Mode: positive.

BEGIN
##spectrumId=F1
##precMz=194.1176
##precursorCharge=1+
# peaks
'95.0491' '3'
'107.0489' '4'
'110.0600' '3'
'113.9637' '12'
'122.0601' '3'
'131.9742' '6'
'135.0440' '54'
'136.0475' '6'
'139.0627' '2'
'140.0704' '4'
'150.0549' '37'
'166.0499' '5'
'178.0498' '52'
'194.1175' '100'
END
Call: Losses from the precursor: C3H9N to 135.0440. Likely formula C11H15NO2 ([M+H]+, ion C11H16NO2+). RT 3.9 min.

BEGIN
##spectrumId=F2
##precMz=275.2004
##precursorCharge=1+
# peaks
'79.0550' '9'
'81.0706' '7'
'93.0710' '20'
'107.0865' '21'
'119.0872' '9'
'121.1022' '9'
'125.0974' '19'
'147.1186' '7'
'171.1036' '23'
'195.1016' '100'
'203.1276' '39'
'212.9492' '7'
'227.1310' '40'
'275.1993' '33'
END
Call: Best ion formula, uncertain: C18H27O2+. RT 4.3 min.

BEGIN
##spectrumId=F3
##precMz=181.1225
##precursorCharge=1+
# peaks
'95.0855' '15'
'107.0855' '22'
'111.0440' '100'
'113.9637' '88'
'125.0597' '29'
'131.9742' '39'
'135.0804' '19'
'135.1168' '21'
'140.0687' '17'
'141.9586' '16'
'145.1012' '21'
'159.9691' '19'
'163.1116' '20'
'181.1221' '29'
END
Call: Losses from the precursor: H2O to 163.1116, 2 H2O to 145.1012, CH2O2 to 135.1168, C4H8 to 125.0597. Likely formula C11H16O2 ([M+H]+, ion C11H17O2+). RT 4.0 min.

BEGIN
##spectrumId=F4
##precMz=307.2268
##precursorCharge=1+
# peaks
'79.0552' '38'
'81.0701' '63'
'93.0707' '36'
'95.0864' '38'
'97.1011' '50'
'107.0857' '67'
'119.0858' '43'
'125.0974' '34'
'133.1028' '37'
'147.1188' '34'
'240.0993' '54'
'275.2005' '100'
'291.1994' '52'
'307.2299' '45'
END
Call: Losses from the precursor: CH4O to 275.2005. By mass alone: 119.0858 C9H11+, 107.0857 C8H11+, 97.1011 C7H13+, 95.0864 C7H11+, 93.0707 C7H9+, 81.0701 C6H9+, 79.0552 C6H7+. RT 4.3 min.

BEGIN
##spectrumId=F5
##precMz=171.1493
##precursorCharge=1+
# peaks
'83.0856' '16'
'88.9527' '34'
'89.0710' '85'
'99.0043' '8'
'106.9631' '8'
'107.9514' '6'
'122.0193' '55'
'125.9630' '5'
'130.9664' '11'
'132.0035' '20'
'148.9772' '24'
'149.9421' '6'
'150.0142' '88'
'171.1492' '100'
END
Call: Best ion formula, uncertain: C9H19N2O+. The call may need more than this one scan. Much of the strong signal is not assigned to this ion. RT 4.4 min.

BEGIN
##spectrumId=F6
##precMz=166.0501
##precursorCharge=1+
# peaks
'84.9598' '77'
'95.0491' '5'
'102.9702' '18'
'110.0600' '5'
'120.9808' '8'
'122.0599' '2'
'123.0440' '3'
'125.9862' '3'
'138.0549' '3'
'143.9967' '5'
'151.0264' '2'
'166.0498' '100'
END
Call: Reads as calcium adduct ion (CaC2H12N3O3+). RT 4.2 min.

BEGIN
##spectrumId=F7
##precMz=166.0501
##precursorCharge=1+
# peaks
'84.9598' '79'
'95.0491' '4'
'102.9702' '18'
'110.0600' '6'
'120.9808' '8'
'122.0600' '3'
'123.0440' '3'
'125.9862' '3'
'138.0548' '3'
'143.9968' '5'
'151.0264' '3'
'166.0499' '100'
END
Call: Reads as calcium adduct ion (CaC2H12N3O3+). RT 4.3 min.

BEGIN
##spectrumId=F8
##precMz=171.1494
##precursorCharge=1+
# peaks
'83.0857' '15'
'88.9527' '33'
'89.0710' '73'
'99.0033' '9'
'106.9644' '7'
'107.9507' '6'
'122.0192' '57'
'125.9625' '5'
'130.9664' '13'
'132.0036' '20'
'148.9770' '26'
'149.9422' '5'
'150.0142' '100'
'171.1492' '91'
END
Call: Best ion formula, uncertain: C9H19N2O+. The call may need more than this one scan. Much of the strong signal is not assigned to this ion. RT 4.0 min.

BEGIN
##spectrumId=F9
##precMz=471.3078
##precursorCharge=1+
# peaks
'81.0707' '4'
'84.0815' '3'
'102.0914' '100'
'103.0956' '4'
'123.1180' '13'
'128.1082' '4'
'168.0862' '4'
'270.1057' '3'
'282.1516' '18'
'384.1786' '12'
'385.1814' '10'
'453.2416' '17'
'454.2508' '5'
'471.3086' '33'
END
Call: Best ion formula, uncertain: C24H43N2O7+. A better scan would help confirm this. RT 3.9 min.

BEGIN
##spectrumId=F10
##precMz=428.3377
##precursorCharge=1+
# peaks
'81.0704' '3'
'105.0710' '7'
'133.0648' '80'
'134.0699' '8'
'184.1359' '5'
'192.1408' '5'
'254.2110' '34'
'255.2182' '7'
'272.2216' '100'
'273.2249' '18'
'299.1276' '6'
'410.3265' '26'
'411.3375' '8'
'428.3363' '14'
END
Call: Losses from the precursor: H2O to 410.3265. Best ion formula, uncertain: C24H46NO5+. A better scan would help confirm this. RT 4.2 min.

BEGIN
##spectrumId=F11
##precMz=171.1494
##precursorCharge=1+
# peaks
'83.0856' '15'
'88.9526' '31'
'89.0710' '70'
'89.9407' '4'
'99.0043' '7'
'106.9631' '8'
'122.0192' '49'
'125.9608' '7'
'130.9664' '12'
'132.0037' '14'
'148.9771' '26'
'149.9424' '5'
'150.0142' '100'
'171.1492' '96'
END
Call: Best ion formula, uncertain: C9H19N2O+. Possibly formed in the source. Much of the strong signal is not assigned to this ion. RT 4.1 min.

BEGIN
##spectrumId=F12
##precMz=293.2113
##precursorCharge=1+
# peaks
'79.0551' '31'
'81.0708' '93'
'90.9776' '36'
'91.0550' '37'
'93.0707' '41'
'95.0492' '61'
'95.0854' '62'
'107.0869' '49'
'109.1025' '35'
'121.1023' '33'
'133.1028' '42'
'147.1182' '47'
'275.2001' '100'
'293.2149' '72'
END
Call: Losses from the precursor: H2O to 275.2001. By mass alone: 95.0854 C7H11+, 93.0707 C7H9+, 91.0550 C7H7+, 81.0708 C6H9+, 79.0551 C6H7+. Often a marker: 91.0550 (benzyl or tropylium); isomers are possible. Ranked ion formulas (unconfirmed): C18H29O3+ (51% of fragment height). RT 4.2 min.

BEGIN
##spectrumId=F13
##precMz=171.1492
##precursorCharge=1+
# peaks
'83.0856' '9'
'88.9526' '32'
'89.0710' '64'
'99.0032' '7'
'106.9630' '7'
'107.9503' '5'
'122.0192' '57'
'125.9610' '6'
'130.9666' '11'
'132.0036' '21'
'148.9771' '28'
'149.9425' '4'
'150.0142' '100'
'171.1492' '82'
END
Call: Best ion formula, uncertain: C9H19N2O+. The call may need more than this one scan. Much of the strong signal is not assigned to this ion. RT 3.8 min.

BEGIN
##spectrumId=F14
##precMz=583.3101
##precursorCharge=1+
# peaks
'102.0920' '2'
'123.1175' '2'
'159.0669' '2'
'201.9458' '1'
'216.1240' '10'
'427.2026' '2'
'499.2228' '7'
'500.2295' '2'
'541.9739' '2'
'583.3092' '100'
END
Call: Best ion formula, uncertain: C28H48NaO11+. Another ion of the same compound would help confirm this. RT 4.4 min.

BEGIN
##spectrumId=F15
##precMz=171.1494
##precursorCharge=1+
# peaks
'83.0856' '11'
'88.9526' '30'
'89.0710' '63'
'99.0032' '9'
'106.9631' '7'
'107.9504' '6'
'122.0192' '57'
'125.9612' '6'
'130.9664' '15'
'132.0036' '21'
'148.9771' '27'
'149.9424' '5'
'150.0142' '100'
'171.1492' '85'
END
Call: Best ion formula, uncertain: C9H19N2O+. The call may need more than this one scan. Much of the strong signal is not assigned to this ion. RT 3.9 min.

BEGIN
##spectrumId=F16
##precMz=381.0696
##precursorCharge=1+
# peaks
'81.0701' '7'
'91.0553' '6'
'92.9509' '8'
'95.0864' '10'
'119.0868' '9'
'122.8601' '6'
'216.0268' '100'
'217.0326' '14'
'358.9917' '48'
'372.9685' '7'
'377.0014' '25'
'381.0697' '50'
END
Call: By mass alone: 95.0864 C7H11+, 81.0701 C6H9+. RT 3.8 min.

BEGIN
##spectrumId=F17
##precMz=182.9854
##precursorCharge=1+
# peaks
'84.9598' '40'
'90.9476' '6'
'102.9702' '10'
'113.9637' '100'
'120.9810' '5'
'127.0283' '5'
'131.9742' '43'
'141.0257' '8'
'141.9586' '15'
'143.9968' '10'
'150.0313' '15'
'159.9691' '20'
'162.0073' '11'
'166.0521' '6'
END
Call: Reads as inorganic or metal-containing ion. RT 4.0 min.

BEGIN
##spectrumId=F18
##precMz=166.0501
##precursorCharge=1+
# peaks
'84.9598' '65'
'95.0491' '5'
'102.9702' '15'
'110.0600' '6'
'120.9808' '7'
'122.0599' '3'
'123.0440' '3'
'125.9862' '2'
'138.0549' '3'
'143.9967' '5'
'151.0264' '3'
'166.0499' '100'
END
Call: Reads as calcium adduct ion (CaC2H12N3O3+). RT 4.1 min.

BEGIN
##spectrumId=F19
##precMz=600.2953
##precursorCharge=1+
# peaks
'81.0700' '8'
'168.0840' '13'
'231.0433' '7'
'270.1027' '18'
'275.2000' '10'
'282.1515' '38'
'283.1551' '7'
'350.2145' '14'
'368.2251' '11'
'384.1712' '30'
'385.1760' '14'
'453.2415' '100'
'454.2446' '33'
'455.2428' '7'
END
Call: Best ion formula, uncertain: C28H46N3O9S+. Another ion of the same compound would help confirm this. RT 3.9 min.

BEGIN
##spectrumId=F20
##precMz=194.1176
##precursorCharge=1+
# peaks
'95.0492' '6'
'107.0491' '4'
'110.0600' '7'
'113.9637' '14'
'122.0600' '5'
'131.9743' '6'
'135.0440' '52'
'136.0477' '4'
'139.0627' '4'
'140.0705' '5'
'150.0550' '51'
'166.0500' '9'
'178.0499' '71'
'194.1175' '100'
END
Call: Losses from the precursor: C3H9N to 135.0440. Likely formula C11H15NO2 ([M+H]+, ion C11H16NO2+). RT 3.7 min.

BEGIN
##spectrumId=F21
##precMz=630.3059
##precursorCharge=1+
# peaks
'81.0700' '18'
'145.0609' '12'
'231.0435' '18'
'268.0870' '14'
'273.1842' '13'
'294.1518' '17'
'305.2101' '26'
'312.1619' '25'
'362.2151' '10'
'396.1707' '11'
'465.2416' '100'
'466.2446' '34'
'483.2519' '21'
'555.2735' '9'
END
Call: By mass alone: 81.0700 C6H9+. RT 3.8 min.

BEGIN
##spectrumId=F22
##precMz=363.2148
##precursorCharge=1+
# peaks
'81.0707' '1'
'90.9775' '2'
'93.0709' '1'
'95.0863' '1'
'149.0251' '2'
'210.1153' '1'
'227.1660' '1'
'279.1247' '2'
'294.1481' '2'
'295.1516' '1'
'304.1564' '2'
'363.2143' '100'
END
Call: By mass alone: 95.0863 C7H11+, 93.0709 C7H9+, 81.0707 C6H9+. RT 4.4 min.

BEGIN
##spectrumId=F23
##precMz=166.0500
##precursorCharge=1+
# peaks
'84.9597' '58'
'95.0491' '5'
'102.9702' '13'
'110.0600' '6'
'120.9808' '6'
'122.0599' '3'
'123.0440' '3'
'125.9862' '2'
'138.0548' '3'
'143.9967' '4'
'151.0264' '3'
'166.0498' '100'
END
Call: Reads as calcium adduct ion (CaC2H12N3O3+). RT 3.8 min.

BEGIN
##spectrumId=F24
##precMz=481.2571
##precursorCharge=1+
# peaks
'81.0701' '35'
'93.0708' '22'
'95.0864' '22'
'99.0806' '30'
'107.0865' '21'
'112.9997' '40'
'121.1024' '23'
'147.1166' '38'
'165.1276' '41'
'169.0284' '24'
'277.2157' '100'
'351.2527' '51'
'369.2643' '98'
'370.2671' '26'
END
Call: By mass alone: 147.1166 C11H15+, 107.0865 C8H11+, 95.0864 C7H11+, 93.0708 C7H9+, 81.0701 C6H9+. RT 4.1 min.

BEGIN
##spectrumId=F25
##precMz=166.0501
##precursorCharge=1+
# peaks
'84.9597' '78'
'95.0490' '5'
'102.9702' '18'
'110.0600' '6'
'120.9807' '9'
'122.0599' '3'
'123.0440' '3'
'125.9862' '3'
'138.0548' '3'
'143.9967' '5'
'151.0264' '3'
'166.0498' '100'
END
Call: Reads as calcium adduct ion (CaC2H12N3O3+). RT 3.9 min.

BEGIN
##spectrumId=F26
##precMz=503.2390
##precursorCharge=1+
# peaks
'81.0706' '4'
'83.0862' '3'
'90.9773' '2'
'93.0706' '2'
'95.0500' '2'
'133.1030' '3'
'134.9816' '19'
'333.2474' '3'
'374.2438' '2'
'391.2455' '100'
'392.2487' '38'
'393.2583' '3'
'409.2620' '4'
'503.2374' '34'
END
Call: Best ion formula, uncertain: C22H41NaO9P+. RT 4.0 min.

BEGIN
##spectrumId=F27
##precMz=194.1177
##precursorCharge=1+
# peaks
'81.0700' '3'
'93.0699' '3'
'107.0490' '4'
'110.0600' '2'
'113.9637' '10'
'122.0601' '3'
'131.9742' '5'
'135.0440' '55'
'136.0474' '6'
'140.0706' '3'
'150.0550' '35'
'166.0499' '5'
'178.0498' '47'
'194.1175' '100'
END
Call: Losses from the precursor: C3H9N to 135.0440. Likely formula C11H15NO2 ([M+H]+, ion C11H16NO2+). RT 4.2 min.

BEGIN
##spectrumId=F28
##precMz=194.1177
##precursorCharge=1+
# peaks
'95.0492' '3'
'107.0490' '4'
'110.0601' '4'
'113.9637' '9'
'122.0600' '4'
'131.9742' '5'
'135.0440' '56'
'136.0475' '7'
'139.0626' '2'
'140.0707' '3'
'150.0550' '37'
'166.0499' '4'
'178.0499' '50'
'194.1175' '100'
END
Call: Losses from the precursor: C3H9N to 135.0440. Likely formula C11H15NO2 ([M+H]+, ion C11H16NO2+). RT 4.0 min.

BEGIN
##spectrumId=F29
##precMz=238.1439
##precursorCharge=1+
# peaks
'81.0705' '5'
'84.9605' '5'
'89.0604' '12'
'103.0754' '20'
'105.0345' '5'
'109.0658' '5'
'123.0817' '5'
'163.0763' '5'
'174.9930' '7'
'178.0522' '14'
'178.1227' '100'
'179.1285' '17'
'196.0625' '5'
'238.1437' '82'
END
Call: Losses from the precursor: C2H4O2 to 178.1227. Best ion formula, uncertain: C13H20NO3+. RT 4.1 min.

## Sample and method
Organism or sample type: Zea mays with Bacillus subtilis
Acquired on: Q-Exactive
Preparation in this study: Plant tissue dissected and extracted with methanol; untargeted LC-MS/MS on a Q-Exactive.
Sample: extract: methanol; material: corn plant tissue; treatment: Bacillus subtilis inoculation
Project: Corn-Bacillus Interaction V
Accession: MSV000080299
